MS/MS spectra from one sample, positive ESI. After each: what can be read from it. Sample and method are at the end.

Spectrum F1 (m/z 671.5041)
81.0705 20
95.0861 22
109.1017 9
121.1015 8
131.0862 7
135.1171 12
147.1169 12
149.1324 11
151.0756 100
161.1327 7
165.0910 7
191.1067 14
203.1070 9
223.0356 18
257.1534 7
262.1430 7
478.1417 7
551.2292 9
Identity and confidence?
Fragments with one fitting formula: 131.0862 C10H11+, 109.1017 C8H13+, 95.0861 C7H11+, 81.0705 C6H9+.

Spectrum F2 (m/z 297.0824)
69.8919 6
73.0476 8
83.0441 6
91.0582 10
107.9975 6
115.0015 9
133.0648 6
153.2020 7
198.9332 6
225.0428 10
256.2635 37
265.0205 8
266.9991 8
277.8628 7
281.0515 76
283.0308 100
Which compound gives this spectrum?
Probably not a sample metabolite as such: iron adduct ion, FeC10H25O4S+. (p = 0.68).

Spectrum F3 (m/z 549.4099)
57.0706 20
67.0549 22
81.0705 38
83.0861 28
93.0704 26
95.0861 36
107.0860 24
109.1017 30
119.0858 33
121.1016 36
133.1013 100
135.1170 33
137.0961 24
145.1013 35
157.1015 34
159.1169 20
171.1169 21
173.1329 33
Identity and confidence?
Ion formula probably C40H53O+. Another ion of the same compound would help confirm this. (p = 0.68).
Annotated peaks: m/z 173.1329 C13H17+; m/z 171.1169 C13H15+; m/z 159.1169 C12H15+; m/z 157.1015 C12H13+; m/z 145.1013 C11H13+; m/z 137.0961 C9H13O+; m/z 133.1013 C10H13+; m/z 119.0858 C9H11+; m/z 109.1017 C8H13+; m/z 107.0860 C8H11+; m/z 95.0861 C7H11+; m/z 93.0704 C7H9+; m/z 83.0861 C6H11+; m/z 81.0705 C6H9+; m/z 67.0549 C5H7+; m/z 57.0706 C4H9+

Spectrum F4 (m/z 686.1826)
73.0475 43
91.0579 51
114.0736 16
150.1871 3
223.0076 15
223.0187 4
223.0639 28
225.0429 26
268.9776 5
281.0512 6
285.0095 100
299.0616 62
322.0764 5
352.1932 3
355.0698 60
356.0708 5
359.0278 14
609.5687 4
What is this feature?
Reads as siloxane background ion. (p = 0.95).

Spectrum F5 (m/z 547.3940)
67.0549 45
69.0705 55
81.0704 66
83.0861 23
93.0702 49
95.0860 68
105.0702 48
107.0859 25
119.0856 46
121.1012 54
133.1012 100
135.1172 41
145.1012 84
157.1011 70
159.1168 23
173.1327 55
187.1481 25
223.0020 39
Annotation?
Fragments with one fitting formula: 107.0859 C8H11+, 105.0702 C8H9+, 95.0860 C7H11+, 93.0702 C7H9+, 83.0861 C6H11+, 81.0704 C6H9+, 69.0705 C5H9+, 67.0549 C5H7+.

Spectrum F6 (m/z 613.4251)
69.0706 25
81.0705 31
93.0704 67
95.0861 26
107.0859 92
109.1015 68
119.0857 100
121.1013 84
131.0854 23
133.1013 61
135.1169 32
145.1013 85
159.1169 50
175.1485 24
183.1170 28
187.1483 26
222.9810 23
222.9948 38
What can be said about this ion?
Ion formula probably C41H57O4+. (p = 0.72).
Annotated peaks: m/z 187.1483 C14H19+; m/z 183.1170 C14H15+; m/z 175.1485 C13H19+; m/z 159.1169 C12H15+; m/z 145.1013 C11H13+; m/z 133.1013 C10H13+; m/z 131.0854 C10H11+; m/z 119.0857 C9H11+; m/z 109.1015 C8H13+; m/z 107.0859 C8H11+; m/z 95.0861 C7H11+; m/z 93.0704 C7H9+; m/z 81.0705 C6H9+; m/z 69.0706 C5H9+

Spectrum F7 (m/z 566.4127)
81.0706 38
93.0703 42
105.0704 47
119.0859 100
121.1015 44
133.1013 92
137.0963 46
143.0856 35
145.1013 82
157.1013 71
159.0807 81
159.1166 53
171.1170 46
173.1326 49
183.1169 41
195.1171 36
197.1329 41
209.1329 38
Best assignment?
Fragments with one fitting formula: 119.0859 C9H11+, 105.0704 C8H9+, 93.0703 C7H9+, 81.0706 C6H9+.

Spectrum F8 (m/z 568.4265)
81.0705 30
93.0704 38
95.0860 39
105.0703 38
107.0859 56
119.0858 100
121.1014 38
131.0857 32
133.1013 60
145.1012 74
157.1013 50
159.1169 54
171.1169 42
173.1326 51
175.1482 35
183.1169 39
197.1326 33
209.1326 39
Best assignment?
Fragments with one fitting formula: 119.0858 C9H11+, 107.0859 C8H11+, 105.0703 C8H9+, 95.0860 C7H11+, 93.0704 C7H9+, 81.0705 C6H9+.

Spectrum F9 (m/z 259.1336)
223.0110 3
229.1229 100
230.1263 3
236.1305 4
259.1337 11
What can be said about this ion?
Ranked ion formulas (unconfirmed): C16H19O3+ (score 0.28, explains 61%).

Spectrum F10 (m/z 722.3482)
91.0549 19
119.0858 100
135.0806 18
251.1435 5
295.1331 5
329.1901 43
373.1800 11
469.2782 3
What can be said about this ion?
Tentatively CC(C)(c1ccccc1)c1ccc(OC(=O)Oc2ccc(C(C)(C)c3ccc(OC(=O)Oc4ccc(C(C)(C)c5ccccc5)cc4)cc3)cc2)cc1 (C47H44O6, [M+NH4]+). (p = 0.56).
Candidates for C47H44O6 [M+NH4]+, with the chance of each: CC(C)(c1ccccc1)c1ccc(OC(=O)Oc2ccc(C(C)(C)c3ccc(OC(=O)Oc4ccc(C(C)(C)c5ccccc5)cc4)cc3)cc2)cc1 56%; other 44%
Annotated peaks: m/z 251.1435 C18H19O+; m/z 135.0806 C9H11O+; m/z 119.0858 C9H11+; m/z 91.0549 C7H7+

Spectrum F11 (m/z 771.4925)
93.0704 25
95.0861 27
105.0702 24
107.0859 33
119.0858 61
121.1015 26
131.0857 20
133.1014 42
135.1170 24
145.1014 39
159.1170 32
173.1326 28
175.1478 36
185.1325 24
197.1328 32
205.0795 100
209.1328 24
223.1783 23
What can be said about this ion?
Fragments with one fitting formula: 119.0858 C9H11+, 107.0859 C8H11+, 105.0702 C8H9+, 95.0861 C7H11+, 93.0704 C7H9+.

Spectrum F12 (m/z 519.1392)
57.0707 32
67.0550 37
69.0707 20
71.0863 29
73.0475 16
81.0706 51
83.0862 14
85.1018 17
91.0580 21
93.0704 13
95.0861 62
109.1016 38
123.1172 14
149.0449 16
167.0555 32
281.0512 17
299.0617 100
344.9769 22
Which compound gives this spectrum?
Fragments with one fitting formula: 109.1016 C8H13+, 95.0861 C7H11+, 93.0704 C7H9+, 85.1018 C6H13+, 83.0862 C6H11+, 81.0706 C6H9+, 71.0863 C5H11+, 69.0707 C5H9+, 67.0550 C5H7+.

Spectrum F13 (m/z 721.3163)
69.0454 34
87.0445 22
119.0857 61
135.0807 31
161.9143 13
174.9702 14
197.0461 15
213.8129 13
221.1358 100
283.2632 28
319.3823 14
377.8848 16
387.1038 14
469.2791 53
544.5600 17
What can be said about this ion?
Ion formula probably C47H45O7+. Another ion of the same compound would help confirm this. Much of the strong signal is not assigned to this ion.

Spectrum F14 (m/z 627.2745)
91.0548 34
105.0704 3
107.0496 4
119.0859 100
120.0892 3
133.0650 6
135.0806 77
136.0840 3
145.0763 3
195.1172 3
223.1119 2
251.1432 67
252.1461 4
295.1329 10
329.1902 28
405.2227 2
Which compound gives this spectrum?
Fragments with one fitting formula: 119.0859 C9H11+, 91.0548 C7H7+. Commonly read as 91.0548 (benzyl or tropylium), though other structures fit.

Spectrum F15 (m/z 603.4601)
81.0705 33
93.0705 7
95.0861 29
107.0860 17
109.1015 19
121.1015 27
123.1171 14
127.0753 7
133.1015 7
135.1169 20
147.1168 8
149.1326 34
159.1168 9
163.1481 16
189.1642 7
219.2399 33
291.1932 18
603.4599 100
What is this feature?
Ion formula probably C35H64NaO6+.
Annotated peaks: m/z 603.4599 C35H64NaO6+ (precursor); m/z 189.1642 C14H21+; m/z 163.1481 C12H19+; m/z 159.1168 C12H15+; m/z 149.1326 C11H17+; m/z 147.1168 C11H15+; m/z 133.1015 C10H13+; m/z 127.0753 C7H11O2+; m/z 109.1015 C8H13+; m/z 107.0860 C8H11+; m/z 95.0861 C7H11+; m/z 93.0705 C7H9+; m/z 81.0705 C6H9+

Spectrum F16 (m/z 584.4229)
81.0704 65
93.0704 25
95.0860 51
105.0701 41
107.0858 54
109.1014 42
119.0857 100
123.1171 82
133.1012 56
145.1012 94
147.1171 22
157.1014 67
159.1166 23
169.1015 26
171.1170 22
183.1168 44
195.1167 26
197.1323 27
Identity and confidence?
Fragments with one fitting formula: 119.0857 C9H11+, 109.1014 C8H13+, 107.0858 C8H11+, 105.0701 C8H9+, 95.0860 C7H11+, 93.0704 C7H9+, 81.0704 C6H9+.

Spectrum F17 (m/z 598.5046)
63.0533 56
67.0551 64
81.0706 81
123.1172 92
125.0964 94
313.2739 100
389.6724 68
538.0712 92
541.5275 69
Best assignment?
C35H68NO6+; most likely C35H64O6 as [M+NH4]+. No structure assigned.

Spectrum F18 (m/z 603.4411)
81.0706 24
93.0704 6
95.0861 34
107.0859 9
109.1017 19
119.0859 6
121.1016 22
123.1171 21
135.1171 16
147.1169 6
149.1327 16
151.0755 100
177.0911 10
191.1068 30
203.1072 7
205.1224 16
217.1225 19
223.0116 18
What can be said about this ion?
Ion formula probably C40H59O4+. (p = 0.61).
Annotated peaks: m/z 203.1072 C13H15O2+; m/z 191.1068 C12H15O2+; m/z 177.0911 C11H13O2+; m/z 151.0755 C9H11O2+; m/z 149.1327 C11H17+; m/z 147.1169 C11H15+; m/z 119.0859 C9H11+; m/z 109.1017 C8H13+; m/z 107.0859 C8H11+; m/z 95.0861 C7H11+; m/z 93.0704 C7H9+; m/z 81.0706 C6H9+

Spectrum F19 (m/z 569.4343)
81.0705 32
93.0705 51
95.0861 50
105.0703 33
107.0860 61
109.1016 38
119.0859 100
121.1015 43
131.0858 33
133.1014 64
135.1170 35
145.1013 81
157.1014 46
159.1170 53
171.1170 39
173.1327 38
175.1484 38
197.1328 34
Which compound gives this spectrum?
[M+H]+ of C40H56O2; probably Zeaxanthin, CC(C=CC=C(C)C=CC1=C(C)CC(O)CC1(C)C)=CC=CC=C(C)C=CC=C(C)C=CC1=C(C)CC(O)CC1(C)C or a near isomer. Likely class: Prenol lipids. (p = 0.80).
Candidates for C40H56O2 [M+H]+, with the chance of each: Zeaxanthin, CC(C=CC=C(C)C=CC1=C(C)CC(O)CC1(C)C)=CC=CC=C(C)C=CC=C(C)C=CC1=C(C)CC(O)CC1(C)C 43%; Isozeaxanthin, CC(C=CC=C(C)C=CC1=C(C)C(O)CCC1(C)C)=CC=CC=C(C)C=CC=C(C)C=CC1=C(C)C(O)CCC1(C)C 3%; other 54%
Annotated peaks: m/z 197.1328 C15H17+; m/z 175.1484 C13H19+; m/z 173.1327 C13H17+; m/z 171.1170 C13H15+; m/z 159.1170 C12H15+; m/z 157.1014 C12H13+; m/z 145.1013 C11H13+; m/z 133.1014 C10H13+; m/z 131.0858 C10H11+; m/z 119.0859 C9H11+; m/z 109.1016 C8H13+; m/z 107.0860 C8H11+; m/z 105.0703 C8H9+; m/z 95.0861 C7H11+; m/z 93.0705 C7H9+; m/z 81.0705 C6H9+

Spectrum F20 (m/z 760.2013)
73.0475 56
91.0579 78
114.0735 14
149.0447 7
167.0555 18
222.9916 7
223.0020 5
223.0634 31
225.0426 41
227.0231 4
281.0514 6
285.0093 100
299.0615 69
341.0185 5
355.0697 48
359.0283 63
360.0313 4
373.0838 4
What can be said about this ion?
Reads as siloxane background ion. (p = 0.95).

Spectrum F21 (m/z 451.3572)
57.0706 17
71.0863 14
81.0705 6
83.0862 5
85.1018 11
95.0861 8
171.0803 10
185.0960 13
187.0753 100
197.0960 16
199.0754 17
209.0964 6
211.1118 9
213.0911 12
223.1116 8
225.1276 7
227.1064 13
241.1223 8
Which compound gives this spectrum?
Fragments with one fitting formula: 95.0861 C7H11+, 85.1018 C6H13+, 83.0862 C6H11+, 81.0705 C6H9+, 71.0863 C5H11+, 57.0706 C4H9+.

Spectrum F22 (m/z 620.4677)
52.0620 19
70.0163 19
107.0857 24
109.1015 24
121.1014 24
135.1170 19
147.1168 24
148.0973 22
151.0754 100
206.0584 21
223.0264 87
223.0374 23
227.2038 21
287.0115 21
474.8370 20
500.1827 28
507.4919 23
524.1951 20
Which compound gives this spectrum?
Fragments with one fitting formula: 148.0973 C6H14NO3+, 109.1015 C8H13+, 107.0857 C8H11+.

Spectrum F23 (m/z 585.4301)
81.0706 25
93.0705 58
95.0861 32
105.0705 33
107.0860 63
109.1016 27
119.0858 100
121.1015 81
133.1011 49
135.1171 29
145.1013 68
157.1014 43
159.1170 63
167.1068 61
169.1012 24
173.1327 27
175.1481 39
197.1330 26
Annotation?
Tentatively Antheraxanthin, CC(C=CC=C(C)C=CC1=C(C)CC(O)CC1(C)C)=CC=CC=C(C)C=CC=C(C)C=CC12OC1(C)CC(O)CC2(C)C (C40H56O3, [M+H]+). Likely class: Prenol lipids. (p = 0.52).
Candidates for C40H56O3 [M+H]+, with the chance of each: Antheraxanthin, CC(C=CC=C(C)C=CC1=C(C)CC(O)CC1(C)C)=CC=CC=C(C)C=CC=C(C)C=CC12OC1(C)CC(O)CC2(C)C 52%; Flavoxanthin, CC(C=CC=C(C)C=CC1C(C)=CC(O)CC1(C)C)=CC=CC=C(C)C=CC=C(C)C1C=C2C(C)(C)CC(O)CC2(C)O1 14%; CC(C=CC=C(C)C=CC1C(C)=CC(O)CC1(C)C)=CC=CC=C(C)C=CC=C(C)C=CC1(O)C(C)=CC(O)CC1(C)C 7%; other 27%
Annotated peaks: m/z 197.1330 C15H17+; m/z 175.1481 C13H19+; m/z 173.1327 C13H17+; m/z 169.1012 C13H13+; m/z 167.1068 C10H15O2+; m/z 159.1170 C12H15+; m/z 157.1014 C12H13+; m/z 145.1013 C11H13+; m/z 133.1011 C10H13+; m/z 119.0858 C9H11+; m/z 109.1016 C8H13+; m/z 107.0860 C8H11+; m/z 105.0705 C8H9+; m/z 95.0861 C7H11+; m/z 93.0705 C7H9+; m/z 81.0706 C6H9+

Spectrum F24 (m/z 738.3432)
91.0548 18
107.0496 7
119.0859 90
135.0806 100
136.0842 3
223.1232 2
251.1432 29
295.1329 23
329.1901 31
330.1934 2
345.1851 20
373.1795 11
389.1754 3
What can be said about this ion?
C47H48NO7+; most likely C47H44O7 as [M+NH4]+. No structure assigned. Likely class: Benzene and substituted derivatives. (p = 0.72).
Candidates for C47H44O7 [M+NH4]+, with the chance of each: CC(C)(c1ccccc1)c1ccc(OC(=O)Oc2ccc(C(C)(C)c3ccc(OC(=O)Oc4ccc(C(C)(C)c5ccc(O)cc5)cc4)cc3)cc2)cc1 (in silico) 12%; other 88%
Annotated peaks: m/z 135.0806 C9H11O+; m/z 119.0859 C9H11+; m/z 107.0496 C7H7O+; m/z 91.0548 C7H7+

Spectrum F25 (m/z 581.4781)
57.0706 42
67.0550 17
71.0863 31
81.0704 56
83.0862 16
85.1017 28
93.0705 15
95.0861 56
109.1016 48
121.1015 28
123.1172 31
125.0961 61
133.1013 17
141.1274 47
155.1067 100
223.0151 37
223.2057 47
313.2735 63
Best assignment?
Ion formula probably C35H65O6+.
Annotated peaks: m/z 155.1067 C9H15O2+; m/z 141.1274 C9H17O+; m/z 133.1013 C10H13+; m/z 125.0961 C8H13O+; m/z 109.1016 C8H13+; m/z 95.0861 C7H11+; m/z 93.0705 C7H9+; m/z 85.1017 C6H13+; m/z 83.0862 C6H11+; m/z 81.0704 C6H9+; m/z 71.0863 C5H11+; m/z 67.0550 C5H7+; m/z 57.0706 C4H9+
